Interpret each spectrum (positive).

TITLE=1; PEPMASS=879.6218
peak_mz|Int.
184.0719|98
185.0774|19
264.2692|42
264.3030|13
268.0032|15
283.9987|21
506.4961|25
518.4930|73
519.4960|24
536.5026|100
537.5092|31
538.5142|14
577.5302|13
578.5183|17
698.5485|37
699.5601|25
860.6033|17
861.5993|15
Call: Neutral losses: C6H12O6 to 699.5601. Retention 617 s.

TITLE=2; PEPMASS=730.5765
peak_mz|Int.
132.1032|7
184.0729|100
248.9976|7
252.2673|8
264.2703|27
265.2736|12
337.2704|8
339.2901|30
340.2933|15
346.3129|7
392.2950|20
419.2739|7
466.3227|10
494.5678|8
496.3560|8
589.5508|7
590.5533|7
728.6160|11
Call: The ion is C41H81NO7P+. Likely class: Glycerophospholipids. A better scan would help confirm this. Retention 741 s.
Peak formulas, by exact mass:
252.2673 C17H34N+
339.2901 C21H39O3+
392.2950 C27H38NO+
494.5678 C34H72N+
589.5508 C39H73O3+

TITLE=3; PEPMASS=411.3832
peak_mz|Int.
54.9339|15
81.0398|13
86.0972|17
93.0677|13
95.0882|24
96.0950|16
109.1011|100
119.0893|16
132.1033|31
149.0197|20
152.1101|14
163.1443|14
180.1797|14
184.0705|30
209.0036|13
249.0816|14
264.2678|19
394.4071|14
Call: By mass alone: 109.1011 C8H13+, 86.0972 C5H12N+. Retention 602 s.

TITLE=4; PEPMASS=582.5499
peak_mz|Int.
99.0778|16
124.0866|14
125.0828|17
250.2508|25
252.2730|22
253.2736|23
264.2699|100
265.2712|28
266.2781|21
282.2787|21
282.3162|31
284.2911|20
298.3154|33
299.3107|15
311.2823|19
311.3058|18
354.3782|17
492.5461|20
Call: Best ion formula, uncertain: C36H72NO4+. A better scan would help confirm this. Some main peaks are unassigned, so the spectrum may be mixed. Retention 624 s.

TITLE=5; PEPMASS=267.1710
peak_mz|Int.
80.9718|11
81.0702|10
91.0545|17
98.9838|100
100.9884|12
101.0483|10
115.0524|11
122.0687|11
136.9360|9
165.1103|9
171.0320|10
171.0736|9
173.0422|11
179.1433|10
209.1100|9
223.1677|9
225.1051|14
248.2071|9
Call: Best ion formula, uncertain: C12H28O4P+. Likely class: Organic phosphoric acids and derivatives. Retention 410 s.
Peak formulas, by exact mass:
81.0702 C6H9+
91.0545 C7H7+
98.9838 H4O4P+
179.1433 C12H19O+

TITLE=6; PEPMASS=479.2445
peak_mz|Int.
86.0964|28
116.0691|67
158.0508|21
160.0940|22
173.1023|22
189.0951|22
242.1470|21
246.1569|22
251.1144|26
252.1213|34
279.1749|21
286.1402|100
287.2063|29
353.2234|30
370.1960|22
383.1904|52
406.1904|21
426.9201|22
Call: By mass alone: 173.1023 C6H13N4O2+, 86.0964 C5H12N+. Possible markers: 86.0964 (leucine or isoleucine immonium). Retention 180 s.

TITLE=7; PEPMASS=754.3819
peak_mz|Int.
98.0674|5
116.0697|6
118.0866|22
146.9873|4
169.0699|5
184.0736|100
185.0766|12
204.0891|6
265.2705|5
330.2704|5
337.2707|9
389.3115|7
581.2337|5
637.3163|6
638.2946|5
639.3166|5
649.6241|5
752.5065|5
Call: By mass alone: 118.0866 C5H12NO2+, 116.0697 C5H10NO2+. Retention 527 s.

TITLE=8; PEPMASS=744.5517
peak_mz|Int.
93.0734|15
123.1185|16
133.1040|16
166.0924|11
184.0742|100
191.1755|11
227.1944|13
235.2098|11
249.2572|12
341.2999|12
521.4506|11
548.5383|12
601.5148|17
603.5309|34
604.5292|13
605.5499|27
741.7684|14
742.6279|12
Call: Best ion formula, uncertain: C41H79NO8P+. Retention 708 s.
Peak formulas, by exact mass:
249.2572 C18H33+
548.5383 C36H70NO2+
601.5148 C39H69O4+
603.5309 C39H71O4+
604.5292 C38H70NO4+
605.5499 C39H73O4+

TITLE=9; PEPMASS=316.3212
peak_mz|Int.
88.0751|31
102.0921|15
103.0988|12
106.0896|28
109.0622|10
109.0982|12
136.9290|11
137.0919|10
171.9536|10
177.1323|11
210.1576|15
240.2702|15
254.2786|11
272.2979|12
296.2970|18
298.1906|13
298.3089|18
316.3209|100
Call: The ion is C19H42NO2+. Retention 405 s.

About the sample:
Organism listed for the study: Pseudomonas aeruginosa group
Mass spectrometer: maXis
Study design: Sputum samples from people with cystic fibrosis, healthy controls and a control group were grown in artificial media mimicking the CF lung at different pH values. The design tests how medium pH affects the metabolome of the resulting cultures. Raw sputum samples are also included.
Setting: pH 6.5
Health: cystic fibrosis
Material: sputum culture in artificial CF medium
Data set: WinCF pH Experiments
Repository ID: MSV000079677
